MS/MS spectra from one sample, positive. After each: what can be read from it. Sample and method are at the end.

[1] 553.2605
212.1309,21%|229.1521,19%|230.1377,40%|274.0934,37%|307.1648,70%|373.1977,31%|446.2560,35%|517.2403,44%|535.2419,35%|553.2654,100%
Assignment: Precursor loses C6H12O6 to 373.1977, C12H20O10 to 229.1521. Formula: undetermined. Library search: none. RT 2.4 min.

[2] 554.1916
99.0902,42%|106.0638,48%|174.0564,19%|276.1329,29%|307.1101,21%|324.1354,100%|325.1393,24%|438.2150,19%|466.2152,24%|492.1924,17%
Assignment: C23H32N5O9S+; most likely C23H31N5O9S as [M+H]+. No structure assigned. Likely class: Carboxylic acids and derivatives. Confidence 0.80. RT 2.6 min.
Possible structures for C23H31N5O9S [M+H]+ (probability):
- CCN(CCNC(=O)NC(C(=O)NC(C(=O)O)C1NC(C(=O)O)C(C)(C)S1)c1ccccc1)C(=O)C(=O)O: 28%
- something else: 72%
Peak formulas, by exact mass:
- 99.0902 = C5H11N2+
- 106.0638 = C7H8N+
- 174.0564 = C7H12NO2S+
- 276.1329 = C14H18N3O3+
- 438.2150 = C20H32N5O4S+ (loss of C3O5)
- 466.2152 = C22H32N3O8+ (loss of CN2OS)
- 492.1924 = C23H30N3O9+ (loss of H2N2S)

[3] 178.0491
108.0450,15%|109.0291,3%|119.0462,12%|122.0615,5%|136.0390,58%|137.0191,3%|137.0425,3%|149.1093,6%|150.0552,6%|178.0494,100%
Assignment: C9H8NO3+; most likely C9H7NO3 as [M+H]+. No structure assigned. This scan alone may not settle the call. Confidence 0.83. RT 2.4 min.
Possible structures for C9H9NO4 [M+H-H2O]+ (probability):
- N-Acetyl Mesalazine, CC(=O)Nc1ccc(O)c(C(=O)O)c1: 11%
- something else: 89%
Peak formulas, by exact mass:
- 136.0390 = C7H6NO2+ (loss of C2H2O)
- 178.0494 = precursor

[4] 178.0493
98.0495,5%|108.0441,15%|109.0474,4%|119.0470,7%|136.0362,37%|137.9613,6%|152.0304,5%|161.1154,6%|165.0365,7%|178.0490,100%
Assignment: Ion formula C9H8NO3+; adduct and structure open. This scan alone may not settle the call. RT 2.3 min.

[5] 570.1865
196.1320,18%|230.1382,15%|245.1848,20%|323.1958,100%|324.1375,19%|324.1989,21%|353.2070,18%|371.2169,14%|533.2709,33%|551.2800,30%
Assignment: Formula: undetermined. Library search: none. RT 2.6 min.

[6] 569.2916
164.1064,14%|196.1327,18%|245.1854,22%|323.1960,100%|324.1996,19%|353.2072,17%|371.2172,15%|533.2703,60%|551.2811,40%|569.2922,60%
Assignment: Precursor loses C12H20O10 to 245.1854. By mass alone: 164.1064 C10H14NO+. Formula: undetermined. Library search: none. RT 2.5 min.

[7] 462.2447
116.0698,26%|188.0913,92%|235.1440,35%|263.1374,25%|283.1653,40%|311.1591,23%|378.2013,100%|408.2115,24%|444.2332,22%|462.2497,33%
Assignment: C20H36N3O9+; most likely C20H35N3O9 as [M+H]+. No structure assigned. Confidence 0.84. RT 2.5 min.
Possible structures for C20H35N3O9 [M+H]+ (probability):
- CC(C)CC(NC(=O)C(C)NCC(=O)C(O)C(O)C(O)CO)C(=O)N1CCCC1C(=O)O (in silico): 11%
- CCC(C)C(NC(=O)C(C)NCC(=O)C(O)C(O)C(O)CO)C(=O)N1CCCC1C(=O)O (in silico): 4%
- something else: 85%
Peak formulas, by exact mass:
- 116.0698 = C5H10NO2+
- 188.0913 = C8H14NO4+
- 235.1440 = C13H19N2O2+
- 311.1591 = C15H23N2O5+ (loss of C5H13NO4)
- 378.2013 = C19H28N3O5+ (loss of CH8O4)
- 408.2115 = C20H30N3O6+ (loss of 3 H2O)
- 444.2332 = C20H34N3O8+ (loss of H2O)

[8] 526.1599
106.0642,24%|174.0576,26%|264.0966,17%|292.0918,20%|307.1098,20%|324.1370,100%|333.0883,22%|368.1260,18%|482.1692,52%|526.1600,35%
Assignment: Best ion formula, uncertain: C21H28N5O9S+. Confidence 0.63. RT 2.6 min.
Peak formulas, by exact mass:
- 106.0642 = C7H8N+
- 174.0576 = C7H12NO2S+
- 264.0966 = C12H14N3O4+
- 368.1260 = C16H22N3O5S+ (loss of C5H6N2O4)
- 482.1692 = C20H28N5O7S+ (loss of CO2)
- 526.1600 = precursor

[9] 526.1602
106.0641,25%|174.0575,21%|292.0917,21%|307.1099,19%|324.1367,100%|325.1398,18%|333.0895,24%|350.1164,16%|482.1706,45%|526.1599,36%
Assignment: Best ion formula, uncertain: C21H28N5O9S+. Confidence 0.63. RT 2.6 min.
Peak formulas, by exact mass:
- 106.0641 = C7H8N+
- 174.0575 = C7H12NO2S+
- 482.1706 = C20H28N5O7S+ (loss of CO2)
- 526.1599 = precursor

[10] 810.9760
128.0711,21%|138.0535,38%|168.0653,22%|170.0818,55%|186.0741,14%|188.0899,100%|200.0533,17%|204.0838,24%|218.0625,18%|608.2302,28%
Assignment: Formula: undetermined. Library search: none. RT 2.3 min.

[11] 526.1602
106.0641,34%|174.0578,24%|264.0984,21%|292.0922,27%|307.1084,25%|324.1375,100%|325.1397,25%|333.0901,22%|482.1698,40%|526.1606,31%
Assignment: Best ion formula, uncertain: C21H28N5O9S+. Confidence 0.63. RT 2.5 min.
Peak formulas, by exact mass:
- 106.0641 = C7H8N+
- 174.0578 = C7H12NO2S+
- 307.1084 = C15H19N2O3S+
- 482.1698 = C20H28N5O7S+ (loss of CO2)
- 526.1606 = precursor

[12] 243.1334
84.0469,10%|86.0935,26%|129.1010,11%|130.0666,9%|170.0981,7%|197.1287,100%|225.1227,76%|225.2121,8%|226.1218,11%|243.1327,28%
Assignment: C11H19N2O4+; most likely C11H18N2O4 as [M+H]+. No structure assigned. RT 2.5 min.

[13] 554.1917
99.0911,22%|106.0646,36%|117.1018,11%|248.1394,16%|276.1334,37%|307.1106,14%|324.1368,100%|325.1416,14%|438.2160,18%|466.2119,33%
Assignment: C23H32N5O9S+; most likely C23H31N5O9S as [M+H]+. No structure assigned. Likely class: Carboxylic acids and derivatives. Confidence 0.81. RT 2.6 min.
Possible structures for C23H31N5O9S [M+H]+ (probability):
- CCN(CCNC(=O)NC(C(=O)NC(C(=O)O)C1NC(C(=O)O)C(C)(C)S1)c1ccccc1)C(=O)C(=O)O: 28%
- something else: 72%
Peak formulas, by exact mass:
- 99.0911 = C5H11N2+
- 106.0646 = C7H8N+
- 117.1018 = C5H13N2O+
- 438.2160 = C20H32N5O4S+ (loss of C3O5)

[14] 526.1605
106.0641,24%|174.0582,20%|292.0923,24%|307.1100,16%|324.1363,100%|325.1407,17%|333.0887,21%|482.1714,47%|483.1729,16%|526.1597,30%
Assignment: Best ion formula, uncertain: C21H28N5O9S+. Confidence 0.63. RT 2.6 min.
Peak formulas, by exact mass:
- 106.0641 = C7H8N+
- 174.0582 = C7H12NO2S+
- 526.1597 = precursor

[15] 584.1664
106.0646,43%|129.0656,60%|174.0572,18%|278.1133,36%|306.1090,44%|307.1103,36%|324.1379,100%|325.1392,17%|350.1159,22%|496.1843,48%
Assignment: By mass alone: 106.0646 C7H8N+. Formula: undetermined. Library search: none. RT 2.6 min.

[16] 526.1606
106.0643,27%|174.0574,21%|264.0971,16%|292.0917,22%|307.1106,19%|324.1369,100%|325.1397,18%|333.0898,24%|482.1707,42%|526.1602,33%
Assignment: Best ion formula, uncertain: C21H28N5O9S+. Confidence 0.63. RT 2.6 min.
Peak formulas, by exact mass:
- 106.0643 = C7H8N+
- 174.0574 = C7H12NO2S+
- 264.0971 = C12H14N3O4+
- 526.1602 = precursor

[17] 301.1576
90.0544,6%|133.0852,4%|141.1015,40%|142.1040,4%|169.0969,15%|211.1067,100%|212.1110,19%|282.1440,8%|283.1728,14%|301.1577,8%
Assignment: By mass alone: 90.0544 C3H8NO2+. Tentative formulas, best first: C14H25N2O3S+ 0.19. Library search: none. RT 2.5 min.

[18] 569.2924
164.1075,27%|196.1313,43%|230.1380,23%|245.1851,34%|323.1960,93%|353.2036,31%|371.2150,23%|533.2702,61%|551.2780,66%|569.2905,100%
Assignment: Precursor loses H2O to 551.2780, 2 H2O to 533.2702, C12H20O10 to 245.1851. Formula: undetermined. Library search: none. RT 2.4 min.

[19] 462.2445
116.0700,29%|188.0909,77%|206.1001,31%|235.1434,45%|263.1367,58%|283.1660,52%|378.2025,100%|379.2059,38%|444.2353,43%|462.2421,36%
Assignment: C20H36N3O9+; most likely C20H35N3O9 as [M+H]+. No structure assigned. Confidence 0.83. RT 2.4 min.
Possible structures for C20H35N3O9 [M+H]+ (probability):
- CC(C)CC(NC(=O)C(C)NCC(=O)C(O)C(O)C(O)CO)C(=O)N1CCCC1C(=O)O (in silico): 11%
- CCC(C)C(NC(=O)C(C)NCC(=O)C(O)C(O)C(O)CO)C(=O)N1CCCC1C(=O)O (in silico): 4%
- something else: 85%
Peak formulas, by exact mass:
- 116.0700 = C5H10NO2+
- 188.0909 = C8H14NO4+
- 206.1001 = C8H16NO5+
- 235.1434 = C13H19N2O2+
- 283.1660 = C19H23O2+ (loss of CH13N3O7)
- 378.2025 = C19H28N3O5+ (loss of CH8O4)
- 462.2421 = precursor

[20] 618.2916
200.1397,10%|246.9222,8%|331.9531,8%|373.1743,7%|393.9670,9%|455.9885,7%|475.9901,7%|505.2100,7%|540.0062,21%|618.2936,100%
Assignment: Formula: undetermined. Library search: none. RT 2.4 min.

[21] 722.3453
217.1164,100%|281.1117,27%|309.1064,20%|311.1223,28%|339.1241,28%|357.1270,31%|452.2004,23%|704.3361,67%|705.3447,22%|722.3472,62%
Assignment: Tentative formulas, best first: C33H53N3NaO13+ 0.12. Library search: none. RT 2.6 min.

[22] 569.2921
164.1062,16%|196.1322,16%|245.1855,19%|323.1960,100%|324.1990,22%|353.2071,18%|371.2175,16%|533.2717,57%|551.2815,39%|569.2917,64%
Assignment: Precursor loses C12H20O10 to 245.1855. Formula: undetermined. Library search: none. RT 2.5 min.

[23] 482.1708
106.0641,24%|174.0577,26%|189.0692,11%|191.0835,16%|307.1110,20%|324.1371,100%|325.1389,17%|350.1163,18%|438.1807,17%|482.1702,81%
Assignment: C20H28N5O7S+; most likely C20H27N5O7S as [M+H]+. No structure assigned. Confidence 0.79. RT 2.7 min.
Peak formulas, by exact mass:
- 106.0641 = C7H8N+
- 174.0577 = C7H12NO2S+
- 350.1163 = C16H20N3O4S+ (loss of C4H8N2O3)
- 438.1807 = C19H28N5O5S+ (loss of CO2)
- 482.1702 = precursor

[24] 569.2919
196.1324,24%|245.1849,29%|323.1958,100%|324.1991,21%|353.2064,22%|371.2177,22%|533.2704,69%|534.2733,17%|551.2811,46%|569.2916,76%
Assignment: Precursor loses 2 H2O to 533.2704, C12H20O10 to 245.1849. Formula: undetermined. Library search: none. RT 2.5 min.

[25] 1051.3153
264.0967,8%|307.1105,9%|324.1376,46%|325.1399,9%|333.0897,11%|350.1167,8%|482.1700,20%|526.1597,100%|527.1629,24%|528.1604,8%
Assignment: Best ion formula, uncertain: C42H55N10O18S2+. Much of the strong signal is not assigned to this ion. RT 2.6 min.

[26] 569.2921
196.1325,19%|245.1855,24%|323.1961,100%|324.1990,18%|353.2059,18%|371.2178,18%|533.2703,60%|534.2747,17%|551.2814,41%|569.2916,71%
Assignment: Precursor loses 2 H2O to 533.2703, C12H20O10 to 245.1855. Formula: undetermined. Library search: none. RT 2.5 min.

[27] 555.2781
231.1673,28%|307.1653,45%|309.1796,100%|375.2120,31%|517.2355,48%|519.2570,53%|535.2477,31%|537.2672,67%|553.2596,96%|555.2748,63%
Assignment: Precursor loses C6H12O6 to 375.2120. Formula: undetermined. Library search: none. RT 2.3 min.

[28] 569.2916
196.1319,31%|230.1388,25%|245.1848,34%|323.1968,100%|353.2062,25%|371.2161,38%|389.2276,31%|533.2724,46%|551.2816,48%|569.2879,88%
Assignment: Precursor loses C6H12O6 to 389.2276, C12H20O10 to 245.1848. Formula: undetermined. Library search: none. RT 2.4 min.

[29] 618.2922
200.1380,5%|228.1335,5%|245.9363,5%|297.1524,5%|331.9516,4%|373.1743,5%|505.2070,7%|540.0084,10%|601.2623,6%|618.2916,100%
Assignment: Precursor loses NH3 to 601.2623. Formula: undetermined. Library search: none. RT 2.4 min.

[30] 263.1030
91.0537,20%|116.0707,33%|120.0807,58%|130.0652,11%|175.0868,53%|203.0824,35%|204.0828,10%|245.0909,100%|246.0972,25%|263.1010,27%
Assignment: Tentatively O=C(O)CC1NC(=O)C(Cc2ccccc2)NC1=O or a related isomer (C13H14N2O4, [M+H]+). Likely class: Carboxylic acids and derivatives. Confidence 0.64. RT 2.5 min.
Possible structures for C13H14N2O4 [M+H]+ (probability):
- O=C(O)CC1NC(=O)C(Cc2ccccc2)NC1=O: 64%
- 6-amino-3-benzyl-1,4-oxazocane-2,5,8-trione, NC1CC(=O)OC(=O)C(Cc2ccccc2)NC1=O: 6%
- something else: 30%
Peak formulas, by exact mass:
- 91.0537 = C7H7+ (loss of C6H8N2O4)
- 116.0707 = C5H10NO2+ (loss of C8H5NO2)
- 120.0807 = C8H10N+ (loss of C5H5NO4)
- 130.0652 = C9H8N+ (loss of C4H7NO4)
- 245.0909 = C13H13N2O3+ (loss of H2O)
- 246.0972 = C13H14N2O3+•
- 263.1010 = precursor

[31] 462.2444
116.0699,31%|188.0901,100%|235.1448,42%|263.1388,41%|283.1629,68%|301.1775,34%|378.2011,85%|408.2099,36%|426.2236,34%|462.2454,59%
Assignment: Precursor loses 3 H2O to 408.2099. By mass alone: 116.0699 C5H10NO2+. Formula: undetermined. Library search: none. RT 2.5 min.

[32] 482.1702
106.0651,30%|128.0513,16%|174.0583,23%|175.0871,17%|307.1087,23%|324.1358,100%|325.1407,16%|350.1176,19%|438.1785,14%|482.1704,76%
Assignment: C20H28N5O7S+; most likely C20H27N5O7S as [M+H]+. No structure assigned. Confidence 0.78. RT 2.6 min.
Peak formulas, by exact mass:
- 106.0651 = C7H8N+
- 128.0513 = C6H10NS+
- 174.0583 = C7H12NO2S+
- 307.1087 = C15H19N2O3S+ (loss of C5H9N3O4)
- 324.1358 = C15H22N3O3S+ (loss of C5H6N2O4)
- 438.1785 = C19H28N5O5S+ (loss of CO2)
- 482.1704 = precursor

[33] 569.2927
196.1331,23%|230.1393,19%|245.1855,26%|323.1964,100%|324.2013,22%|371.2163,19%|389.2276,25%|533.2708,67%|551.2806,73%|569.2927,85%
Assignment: Precursor loses H2O to 551.2806, 2 H2O to 533.2708, C6H12O6 to 389.2276, C12H20O10 to 245.1855. Tentative formulas, best first: C28H42N4NaO7+ 0.11. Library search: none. RT 2.5 min.

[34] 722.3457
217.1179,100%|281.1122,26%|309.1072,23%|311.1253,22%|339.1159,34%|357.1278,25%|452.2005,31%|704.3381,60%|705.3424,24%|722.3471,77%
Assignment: Tentative formulas, best first: C31H58NNaO14P+ 0.08. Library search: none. RT 2.6 min.

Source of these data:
Organism: Homo sapiens
MS platform: maXis
Study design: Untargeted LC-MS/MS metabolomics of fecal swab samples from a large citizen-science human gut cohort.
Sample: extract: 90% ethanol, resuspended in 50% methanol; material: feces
Dataset: AmericanGut3K dataset
